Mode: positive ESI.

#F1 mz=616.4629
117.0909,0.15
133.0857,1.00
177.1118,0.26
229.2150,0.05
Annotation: [M+NH4]+ of C30H62O11; a weak lead is CCCCCCCCCCOCCOCCOCCOCCOCCOCCOCCOCCOCCOCCO or something close to it. Class: Organooxygen compounds. Retention 14.2 min.
Possible structures for C30H62O11 [M+NH4]+ (probability): CCCCCCCCCCOCCOCCOCCOCCOCCOCCOCCOCCOCCOCCO, p=0.58; other, p=0.42
Peaks: 229.2150: C14H29O2+; 177.1118: C8H17O4+; 133.0857: C6H13O3+; 117.0909: C6H13O2+

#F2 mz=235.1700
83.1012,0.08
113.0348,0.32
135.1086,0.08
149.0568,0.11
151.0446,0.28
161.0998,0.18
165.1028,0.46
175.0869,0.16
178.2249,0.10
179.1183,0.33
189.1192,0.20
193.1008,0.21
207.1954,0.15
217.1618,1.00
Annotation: Ion formula C15H23O2+; adduct and structure open. This scan alone may not settle the call. Much of the strong signal is not assigned to this ion. Retention 13.3 min.

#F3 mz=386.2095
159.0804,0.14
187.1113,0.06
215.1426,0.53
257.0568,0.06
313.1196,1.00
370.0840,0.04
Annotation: Tentative formulas, best first: C19H33NO5P+ 0.59. Top candidate: [M+H]+ of C19H32NO5P. Under C19H33NO5P+: main product ions: 313.1196 C15H22O5P+, 257.0568 C11H14O5P+, 215.1426 C15H19O+, 187.1113 C13H15O+, 159.0804 C11H11O+. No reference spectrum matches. Retention 14.6 min.

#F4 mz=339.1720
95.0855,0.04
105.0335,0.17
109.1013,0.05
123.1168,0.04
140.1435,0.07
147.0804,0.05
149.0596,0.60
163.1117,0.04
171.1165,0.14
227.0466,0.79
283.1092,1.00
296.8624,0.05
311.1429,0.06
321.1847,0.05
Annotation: Neutral losses: C4H8 to 283.1092. By mass alone: 171.1165 C13H15+, 140.1435 C9H18N+, 109.1013 C8H13+. Tentative formulas, best first: C18H28O4P+ 0.11. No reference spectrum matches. Retention 14.5 min.

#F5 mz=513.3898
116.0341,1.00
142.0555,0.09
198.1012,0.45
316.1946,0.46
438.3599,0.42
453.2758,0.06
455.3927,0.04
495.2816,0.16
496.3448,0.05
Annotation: Best ion formula, uncertain: C28H53N2O6+. Retention 16.1 min.
Peaks: 438.3599: C26H48NO4+ (loss of C2H5NO2); 198.1012: C9H14N2O3+•; 116.0341: C4H6NO3+

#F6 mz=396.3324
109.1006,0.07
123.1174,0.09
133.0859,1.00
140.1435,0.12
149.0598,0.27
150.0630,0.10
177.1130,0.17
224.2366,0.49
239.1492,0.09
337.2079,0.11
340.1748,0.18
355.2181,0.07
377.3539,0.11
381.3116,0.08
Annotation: Likely formula C20H42O6 ([M+NH4]+, ion C20H46NO6+). Class: Organooxygen compounds. This scan alone may not settle the call. Retention 15.4 min.
Possible structures for C20H42O6 [M+NH4]+ (probability): 2-[2-[2-[2-(2-decoxyethoxy)ethoxy]ethoxy]ethoxy]ethanol, CCCCCCCCCCOCCOCCOCCOCCOCCO, p=0.38; CCCCCC(C)CCCOCCOCCOCCOCCOCCO, p=0.04; CCCCCCC(C)CCOCCOCCOCCOCCOCCO, p=0.04; CC(C)CCCCCCCOCCOCCOCCOCCOCCO, p=0.04; CCCCCCCC(C)COCCOCCOCCOCCOCCO, p=0.03; other, p=0.47
Peaks: 239.1492: C10H23O6+; 177.1130: C8H17O4+; 133.0859: C6H13O3+; 123.1174: C9H15+; 109.1006: C8H13+

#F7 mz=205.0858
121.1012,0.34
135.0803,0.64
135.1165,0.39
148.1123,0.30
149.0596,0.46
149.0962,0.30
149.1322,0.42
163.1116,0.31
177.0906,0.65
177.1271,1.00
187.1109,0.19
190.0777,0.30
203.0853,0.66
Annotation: Best ion formula, uncertain: C12H13O3+. Retention 16.3 min.

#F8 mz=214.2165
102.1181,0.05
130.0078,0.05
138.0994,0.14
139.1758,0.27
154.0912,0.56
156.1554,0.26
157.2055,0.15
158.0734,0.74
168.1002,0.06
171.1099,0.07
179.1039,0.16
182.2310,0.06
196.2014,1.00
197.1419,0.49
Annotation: Best ion formula, uncertain: C13H28NO+. Much of the strong signal is not assigned to this ion. Retention 15.8 min.

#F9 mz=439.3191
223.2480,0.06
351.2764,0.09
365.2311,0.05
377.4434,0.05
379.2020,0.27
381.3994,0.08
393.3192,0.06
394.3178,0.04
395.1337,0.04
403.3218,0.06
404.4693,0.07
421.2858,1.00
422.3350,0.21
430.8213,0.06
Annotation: Best ion formula, uncertain: C27H44NaO3+. This ion alone may not settle the call. Much of the strong signal is not assigned to this ion. Retention 15.4 min.

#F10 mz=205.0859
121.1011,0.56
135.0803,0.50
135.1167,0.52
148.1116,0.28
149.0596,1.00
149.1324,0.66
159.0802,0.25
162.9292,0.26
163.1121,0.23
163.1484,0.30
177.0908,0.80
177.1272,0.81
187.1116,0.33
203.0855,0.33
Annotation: Best ion formula, uncertain: C12H13O3+. Retention 14.0 min.

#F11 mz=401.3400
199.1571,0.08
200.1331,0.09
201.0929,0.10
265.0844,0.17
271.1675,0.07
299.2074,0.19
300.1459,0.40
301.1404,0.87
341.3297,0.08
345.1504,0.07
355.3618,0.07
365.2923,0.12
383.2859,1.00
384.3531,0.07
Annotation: Ion formula C27H45O2+; adduct and structure open. This scan alone may not settle the call. Much of the strong signal is not assigned to this ion. Retention 14.9 min.

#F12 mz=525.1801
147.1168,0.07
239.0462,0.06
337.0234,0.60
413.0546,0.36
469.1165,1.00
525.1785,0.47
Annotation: Best ion formula, uncertain: C25H35O8P2+. Retention 13.5 min.
Possible structures for C25H34O8P2 [M+H]+ (probability): CC(C)(C)c1ccc(OP2(=O)OCC3(COP(=O)(Oc4ccccc4)OC3)CO2)c(C(C)(C)C)c1 (in silico), p=0.13; other, p=0.87
Peaks: 525.1785: precursor; 469.1165: C21H27O8P2+ (loss of C4H8); 413.0546: C17H19O8P2+; 337.0234: C11H15O8P2+; 147.1168: C11H15+

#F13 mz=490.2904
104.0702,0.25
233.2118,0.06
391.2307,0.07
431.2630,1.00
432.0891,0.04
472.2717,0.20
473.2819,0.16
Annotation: Best ion formula, uncertain: C22H46NNaO7P+. This ion alone may not settle the call. Much of the strong signal is not assigned to this ion. Retention 14.9 min.

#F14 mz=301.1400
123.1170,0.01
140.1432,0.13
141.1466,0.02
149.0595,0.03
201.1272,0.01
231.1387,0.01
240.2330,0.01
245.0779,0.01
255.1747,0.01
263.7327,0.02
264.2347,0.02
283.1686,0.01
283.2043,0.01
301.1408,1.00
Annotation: Best ion formula, uncertain: C16H22NaO4+. This spectrum alone may not be enough to confirm it. Retention 15.3 min.

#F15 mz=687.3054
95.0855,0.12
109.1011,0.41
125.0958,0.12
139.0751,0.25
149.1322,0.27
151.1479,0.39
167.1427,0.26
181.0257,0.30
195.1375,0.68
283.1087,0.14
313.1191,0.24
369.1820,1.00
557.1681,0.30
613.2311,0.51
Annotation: By mass alone: 151.1479 C11H19+, 149.1322 C11H17+, 109.1011 C8H13+, 95.0855 C7H11+. Tentative formulas, best first: C42H43N2O7+ 0.22. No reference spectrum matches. Retention 14.0 min.

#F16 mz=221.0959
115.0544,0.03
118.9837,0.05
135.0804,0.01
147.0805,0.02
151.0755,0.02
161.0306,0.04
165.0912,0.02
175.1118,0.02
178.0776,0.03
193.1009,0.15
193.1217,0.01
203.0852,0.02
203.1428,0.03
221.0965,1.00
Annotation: Likely formula C16H12O ([M+H]+, ion C16H13O+). Retention 15.1 min.
Peaks: 221.0965: precursor; 203.0852: C16H11+ (loss of H2O); 193.1009: C15H13+ (loss of CO); 178.0776: C14H10+•; 115.0544: C9H7+

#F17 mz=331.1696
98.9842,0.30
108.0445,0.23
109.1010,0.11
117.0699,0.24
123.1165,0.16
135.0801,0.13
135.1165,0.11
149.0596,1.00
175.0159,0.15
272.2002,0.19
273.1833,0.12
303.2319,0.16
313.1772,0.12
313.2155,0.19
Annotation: By mass alone: 135.1165 C10H15+, 123.1165 C9H15+, 117.0699 C9H9+, 109.1010 C8H13+. No confident formula. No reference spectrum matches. Retention 14.4 min.

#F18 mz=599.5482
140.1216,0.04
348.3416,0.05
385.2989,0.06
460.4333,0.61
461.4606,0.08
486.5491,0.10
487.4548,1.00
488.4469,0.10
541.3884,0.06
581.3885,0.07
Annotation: Ion formula C35H67N8+; adduct and structure open. This scan alone may not settle the call. Retention 14.1 min.

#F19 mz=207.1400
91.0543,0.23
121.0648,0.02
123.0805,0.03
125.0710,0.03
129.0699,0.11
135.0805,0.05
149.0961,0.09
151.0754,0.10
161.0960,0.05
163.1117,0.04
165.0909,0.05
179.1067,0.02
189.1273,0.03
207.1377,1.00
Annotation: By mass alone: 91.0543 C7H7+. Commonly read as 91.0543 (benzyl or tropylium), though other structures fit. No confident formula. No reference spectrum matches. Retention 15.7 min.

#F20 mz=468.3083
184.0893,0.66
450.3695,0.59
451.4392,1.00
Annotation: Best ion formula, uncertain: C22H47NO7P+. Much of the strong signal is not assigned to this ion. Retention 14.2 min.

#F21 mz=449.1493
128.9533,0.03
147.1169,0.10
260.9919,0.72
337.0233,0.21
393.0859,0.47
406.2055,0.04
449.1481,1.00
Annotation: Neutral losses: C4H8 to 393.0859. By mass alone: 147.1169 C11H15+. Tentative formulas, best first: C20H25N4O6S+ 0.11. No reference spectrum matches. Retention 15.5 min.

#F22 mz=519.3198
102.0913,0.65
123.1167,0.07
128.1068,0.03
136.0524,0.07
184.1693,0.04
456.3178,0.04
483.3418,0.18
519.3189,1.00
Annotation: Neutral losses: HCl to 483.3418. By mass alone: 123.1167 C9H15+. No confident formula. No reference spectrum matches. Retention 13.5 min.

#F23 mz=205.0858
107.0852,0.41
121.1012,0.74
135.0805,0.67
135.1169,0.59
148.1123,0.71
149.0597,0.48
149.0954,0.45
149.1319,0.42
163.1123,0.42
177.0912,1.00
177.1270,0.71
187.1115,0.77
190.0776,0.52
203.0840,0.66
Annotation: Best ion formula, uncertain: C12H13O3+. Retention 15.2 min.

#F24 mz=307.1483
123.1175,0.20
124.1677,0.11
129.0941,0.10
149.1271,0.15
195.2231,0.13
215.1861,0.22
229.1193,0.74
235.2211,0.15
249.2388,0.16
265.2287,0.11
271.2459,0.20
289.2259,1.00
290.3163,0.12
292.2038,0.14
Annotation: Best ion formula, uncertain: C24H19+. This scan alone may not settle the call. Retention 16.2 min.

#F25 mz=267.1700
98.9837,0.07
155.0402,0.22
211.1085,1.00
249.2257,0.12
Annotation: Neutral losses: C4H8 to 211.1085. Tentative formulas, best first: C14H23N2O3+ 0.76. Top candidate: [M+H]+ of C14H22N2O3. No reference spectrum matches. Retention 14.5 min.

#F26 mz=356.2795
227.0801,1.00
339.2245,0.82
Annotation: Best ion formula, uncertain: C20H38NO4+. This scan alone may not settle the call. Much of the strong signal is not assigned to this ion. Retention 16.0 min.

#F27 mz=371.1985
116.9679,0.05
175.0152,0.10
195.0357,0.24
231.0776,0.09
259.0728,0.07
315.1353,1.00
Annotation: Neutral losses: C4H8 to 315.1353. Tentative formulas, best first: C19H32O5P+ 0.23. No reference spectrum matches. Retention 13.4 min.

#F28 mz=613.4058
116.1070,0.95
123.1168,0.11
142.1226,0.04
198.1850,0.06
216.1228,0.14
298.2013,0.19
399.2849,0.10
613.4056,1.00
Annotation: Likely formula C32H56N2O9 ([M+H]+, ion C32H57N2O9+). Retention 15.7 min.
Peaks: 613.4056: precursor; 399.2849: C21H39N2O5+; 298.2013: C16H28NO4+; 216.1228: C10H18NO4+; 198.1850: C12H24NO+; 142.1226: C8H16NO+; 123.1168: C9H15+; 116.1070: C6H14NO+

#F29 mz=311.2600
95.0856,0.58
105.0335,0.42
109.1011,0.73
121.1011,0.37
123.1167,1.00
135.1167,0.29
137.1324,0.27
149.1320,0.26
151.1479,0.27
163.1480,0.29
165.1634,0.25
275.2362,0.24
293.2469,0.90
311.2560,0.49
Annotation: Best ion formula, uncertain: C19H35O3+. Retention 14.2 min.
Peaks: 311.2560: precursor; 293.2469: C19H33O2+ (loss of H2O); 275.2362: C19H31O+ (loss of 2 H2O); 165.1634: C12H21+; 163.1480: C12H19+; 151.1479: C11H19+; 149.1320: C11H17+; 137.1324: C10H17+; 135.1167: C10H15+; 123.1167: C9H15+; 121.1011: C9H13+; 109.1011: C8H13+; 105.0335: C7H5O+; 95.0856: C7H11+

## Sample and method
Organism: Homo sapiens
Mass spectrometer: LTQ Orbitrap Velos
Treatment: mock infection
Extract: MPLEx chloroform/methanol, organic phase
Time: 36 h
Material: primary human airway epithelial cells
Method: lipidomics, positive mode, LTQ Orbitrap Velos, HSS T3 column
Title: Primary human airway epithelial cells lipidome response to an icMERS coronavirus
